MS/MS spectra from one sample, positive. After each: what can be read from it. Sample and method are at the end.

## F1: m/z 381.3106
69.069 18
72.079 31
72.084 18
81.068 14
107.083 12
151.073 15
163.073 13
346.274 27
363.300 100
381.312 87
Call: Best ion formula, uncertain: C22H41N2O3+. The call may need more than this one scan. tR 274 s. Energy setting: 40.

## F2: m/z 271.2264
55.055 66 C4H7+
67.055 60 C5H7+
69.071 100 C5H9+
81.071 80 C6H9+ (C10H22O3 lost)
83.086 66 C6H11+ (C10H20O3 lost)
95.086 92 C7H11+ (C9H20O3 lost)
97.102 58 C7H13+ (C9H18O3 lost)
121.101 40 C9H13+ (C7H18O3 lost)
217.195 46 C16H25+ (3 H2O lost)
235.206 40 C16H27O+ (2 H2O lost)
Call: Composition C16H31O3+; not identified further. Class: Fatty Acyls. tR 272 s. Energy setting: 40.

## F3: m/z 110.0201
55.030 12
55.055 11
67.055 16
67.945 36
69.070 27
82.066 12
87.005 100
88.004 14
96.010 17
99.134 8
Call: No confident match or formula. tR 283 s. Energy setting: 40.

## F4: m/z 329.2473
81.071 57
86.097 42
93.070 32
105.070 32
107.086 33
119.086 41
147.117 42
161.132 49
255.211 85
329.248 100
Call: Small ions: 147.117 C11H15+, 119.086 C9H11+, 107.086 C8H11+, 105.070 C8H9+, 93.070 C7H9+, 86.097 C5H12N+, 81.071 C6H9+. tR 277 s. Energy setting: 40.

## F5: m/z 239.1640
81.070 85 C6H9+ (C8H14O3 lost)
89.060 39
95.086 55 C7H11+ (C7H12O3 lost)
105.070 46 C8H9+ (C6H14O3 lost)
109.065 55 C7H9O+ (C7H14O2 lost)
161.133 44 C12H17+ (C2H6O3 lost)
175.149 36 C13H19+ (CH2O2 + H2O lost)
185.133 57 C14H17+ (3 H2O lost)
203.143 53 C14H19O+ (2 H2O lost)
221.153 100
Call: Likely formula C14H22O3 ([M+H]+, ion C14H23O3+). tR 294 s. Energy setting: 40.

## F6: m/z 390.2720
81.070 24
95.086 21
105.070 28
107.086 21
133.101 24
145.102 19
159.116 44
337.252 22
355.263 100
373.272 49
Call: Composition C24H37O4+; not identified further. Class: Steroids and steroid derivatives. What was isolated is the M+1 isotope of that ion. tR 279 s. Energy setting: 40.

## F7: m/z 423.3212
67.055 33 C5H7+
72.082 28 C4H10N+
81.071 27 C6H9+
114.092 79 C6H12NO+
115.087 39 C5H11N2O+
131.118 47 C6H15N2O+
157.097 26 C7H13N2O2+
257.190 41
387.299 27
405.310 100
Call: Likely formula C24H42N2O4 ([M+H]+, ion C24H43N2O4+). This scan alone may not settle the call. tR 293 s. Energy setting: 40.

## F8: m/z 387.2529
72.082 27
81.071 39 C6H9+
93.070 28 C7H9+
95.086 36 C7H11+
105.070 33 C8H9+
119.086 27 C9H11+
145.102 27 C11H13+
351.231 36
369.242 100
387.254 94 C24H35O4+ precursor
Call: Composition C24H35O4+; not identified further. Class: Steroids and steroid derivatives. tR 288 s. Energy setting: 40.

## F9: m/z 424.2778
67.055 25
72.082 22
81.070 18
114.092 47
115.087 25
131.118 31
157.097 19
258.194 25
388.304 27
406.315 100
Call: Small ions: 115.087 C5H11N2O+, 114.092 C6H12NO+, 81.070 C6H9+, 72.082 C4H10N+, 67.055 C5H7+. The spectrum may be mixed. tR 292 s. Energy setting: 40.

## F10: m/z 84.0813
56.050 20 C3H6N+ (C2H4 lost)
57.071 3 C4H9+ (HCN lost)
65.039 2
67.055 31 C5H7+ (NH3 lost)
69.058 7
84.081 100 C5H10N+ precursor
Call: Likely formula C5H9N ([M+H]+, ion C5H10N+). tR 297 s. Energy setting: 40.

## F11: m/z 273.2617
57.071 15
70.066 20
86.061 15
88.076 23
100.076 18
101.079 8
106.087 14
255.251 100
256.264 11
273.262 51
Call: Composition C16H34NO2+; not identified further. What was isolated is the M+1 isotope of that ion. tR 287 s. Energy setting: 40.

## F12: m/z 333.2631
55.055 16 C4H7+
67.055 51 C5H7+
69.071 25 C5H9+
80.050 100
81.071 62 C6H9+
93.070 16 C7H9+
95.086 45 C7H11+
109.102 18 C8H13+
123.117 14 C9H15+
279.232 80 C18H31O2+ (3 H2O lost)
Call: Likely formula C18H36O5 ([M+H]+, ion C18H37O5+). Class: Fatty Acyls. tR 275 s. Energy setting: 40.
Structure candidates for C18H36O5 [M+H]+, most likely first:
  CCCCCC(O)C(O)CC(O)CCCCCCCCC(=O)O (in silico) 5%
  9,10,13-trihydroxystearic acid, CCCCCC(O)CCC(O)C(O)CCCCCCCC(=O)O 4%
  9,12,13-trihydroxyoctadecanoic acid, CCCCCC(O)C(O)CCC(O)CCCCCCCC(=O)O (in silico) 3%
  not listed 88%

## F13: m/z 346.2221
55.055 6 C4H7+
69.071 11 C5H9+
81.070 6 C6H9+
86.097 100 C5H12N+
107.086 6 C8H11+
186.149 31 C10H20NO2+ (C7H12O4 lost)
214.144 10 C11H20NO3+ (C6H12O3 lost)
246.171 6 C12H24NO4+ (C5H8O2 lost)
254.198 8
328.238 12
Call: Best ion formula, uncertain: C17H32NO6+. tR 271 s. Energy setting: 40.

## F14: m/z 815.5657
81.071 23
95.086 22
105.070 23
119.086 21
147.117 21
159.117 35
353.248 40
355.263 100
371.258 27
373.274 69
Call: Small ions: 159.117 C12H15+, 147.117 C11H15+, 119.086 C9H11+, 105.070 C8H9+, 95.086 C7H11+, 81.071 C6H9+. tR 281 s. Energy setting: 40.

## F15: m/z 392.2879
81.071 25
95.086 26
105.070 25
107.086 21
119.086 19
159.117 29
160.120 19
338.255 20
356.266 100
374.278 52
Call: Likely formula C24H38O4 ([M+H]+, ion C24H39O4+). Class: Steroids and steroid derivatives. What was isolated is the M+1 isotope of that ion. tR 298 s. Energy setting: 40.

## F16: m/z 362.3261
57.071 7 C4H9+
70.066 20 C4H8N+
88.076 7 C4H10NO+
132.102 9 C6H14NO2+
146.118 9 C7H16NO2+
256.263 14
274.216 7
292.226 5
300.290 43 C18H38NO2+ (C2H6O2 lost)
362.329 100 C20H44NO4+ precursor
Call: Tentatively CCCCCCCCCCCCN(CCOCCO)CCOCCO or a related isomer (C20H43NO4, [M+H]+). Class: Organonitrogen compounds. tR 284 s. Energy setting: 40.
Structure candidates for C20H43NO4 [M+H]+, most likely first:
  CCCCCCCCCCCCN(CCOCCO)CCOCCO 60%
  not listed 40%

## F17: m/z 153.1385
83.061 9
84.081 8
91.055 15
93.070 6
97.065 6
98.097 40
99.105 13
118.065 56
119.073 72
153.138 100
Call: Composition C9H17N2+; not identified further. This scan alone may not settle the call. tR 297 s. Energy setting: 40.

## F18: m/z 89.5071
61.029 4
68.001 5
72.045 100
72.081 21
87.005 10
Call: Unknown. tR 291 s. Energy setting: 40.

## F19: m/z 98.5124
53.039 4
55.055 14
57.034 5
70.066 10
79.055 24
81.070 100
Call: No confident match or formula. The spectrum may be mixed. tR 294 s. Energy setting: 40.

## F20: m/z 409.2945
81.071 87 C6H9+
93.070 70 C7H9+
95.086 100 C7H11+
105.070 80 C8H9+
107.086 98 C8H11+
119.086 99 C9H11+
145.102 68 C11H13+
159.117 100 C12H15+
355.263 77
391.300 68
Call: Tentatively cholic acid, CC(CCC(=O)O)C1CCC2C3C(O)CC4CC(O)CCC4(C)C3CC(O)C12C or a related isomer (C24H40O5, [M+H]+). Class: Steroids and steroid derivatives. This scan alone may not settle the call. tR 290 s. Energy setting: 40.

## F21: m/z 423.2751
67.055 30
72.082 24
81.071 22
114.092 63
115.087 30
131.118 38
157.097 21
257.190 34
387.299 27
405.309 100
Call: Best ion formula, uncertain: C24H39O6+. This ion alone may not settle the call. Much of the strong signal is not assigned to this ion. The spectrum may be mixed. tR 295 s. Energy setting: 40.

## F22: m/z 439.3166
67.055 16 C5H7+
70.066 100 C4H8N+
81.070 14 C6H9+
95.086 12 C7H11+
112.076 33 C6H10NO+
129.102 28 C6H13N2O+
147.113 29 C6H15N2O2+
403.296 20 C24H39N2O3+ (2 H2O lost)
421.305 43
439.319 10 C24H43N2O5+ precursor
Call: Best ion formula, uncertain: C24H43N2O5+. tR 272 s. Energy setting: 40.

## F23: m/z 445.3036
73.048 2
81.070 1 C6H9+
91.058 2
95.086 1 C7H11+
114.092 1 C6H12NO+
153.100 6 C6H14N2NaO+
181.094 3
359.029 2
427.287 1
445.303 100 C24H42N2NaO4+ precursor
Call: Likely formula C24H42N2O4 ([M+Na]+, ion C24H42N2NaO4+). This ion alone may not settle the call. tR 296 s. Energy setting: 40.

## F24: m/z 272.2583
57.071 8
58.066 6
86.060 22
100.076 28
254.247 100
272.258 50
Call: Likely formula C16H33NO2 ([M+H]+, ion C16H34NO2+). tR 284 s. Energy setting: 40.

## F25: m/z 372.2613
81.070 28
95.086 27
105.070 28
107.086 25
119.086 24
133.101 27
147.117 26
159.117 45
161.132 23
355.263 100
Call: Best ion formula, uncertain: C24H35O3+. What was isolated is the M+1 isotope of that ion. tR 282 s. Energy setting: 40.

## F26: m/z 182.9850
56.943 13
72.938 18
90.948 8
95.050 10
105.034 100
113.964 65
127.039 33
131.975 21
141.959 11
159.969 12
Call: Reads as inorganic or metal-containing ion. The spectrum may be mixed. tR 295 s. Energy setting: 40.

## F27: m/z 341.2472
81.071 11 C6H9+
93.070 13 C7H9+
95.086 12 C7H11+
105.070 16 C8H9+
107.086 14 C8H11+
119.085 14 C9H11+
159.117 12 C12H15+ (C11H18O2 lost)
171.117 16 C13H15+ (C10H18O2 lost)
281.226 13 C21H29+ (C2H4O2 lost)
341.248 100 C23H33O2+ precursor
Call: Likely formula C23H36O4 ([M+H-2H2O]+, ion C23H33O2+). Class: Steroids and steroid derivatives. tR 280 s. Energy setting: 40.
Structure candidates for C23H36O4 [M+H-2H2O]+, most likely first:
  CC(CC(=O)O)C1CCC2C3C=CC4CC(O)CCC4(C)C3CC(O)C12C 8%
  CC(CC(=O)O)C1C=CC2C3C(O)CC4CC(O)CCC4(C)C3CCC12C (in silico) 3%
  not listed 89%

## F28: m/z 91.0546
65.039 19 C5H5+ (C2H2 lost)
67.661 1
70.792 1
91.055 100 C7H7+ precursor
Call: Best ion formula, uncertain: C7H7+. This scan alone may not settle the call. The spectrum may be mixed. tR 282 s. Energy setting: 40.

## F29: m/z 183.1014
72.938 5
95.050 5 C6H7O+ (C4H8O2 lost)
105.034 41 C7H5O+ (C3H10O2 lost)
113.964 18
127.039 100 C6H7O3+ (C4H8 lost)
131.975 6
141.055 8 C7H9O3+ (C3H6 lost)
183.102 15 C10H15O3+ precursor
Call: Best ion formula, uncertain: C10H15O3+. tR 277 s. Energy setting: 40.

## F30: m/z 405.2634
67.055 57 C5H7+
72.082 39
81.070 52 C6H9+
93.070 37 C7H9+
95.086 46 C7H11+
114.092 100
115.087 55
131.118 49
157.097 45
257.190 47
Call: Best ion formula, uncertain: C24H37O5+. tR 292 s. Energy setting: 40.

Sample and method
Species: Mus musculus
Acquired on: ABI Sciex 5600 TripleTOF
Material: Feces
Treatment: ovariectomy plus saline injection
Run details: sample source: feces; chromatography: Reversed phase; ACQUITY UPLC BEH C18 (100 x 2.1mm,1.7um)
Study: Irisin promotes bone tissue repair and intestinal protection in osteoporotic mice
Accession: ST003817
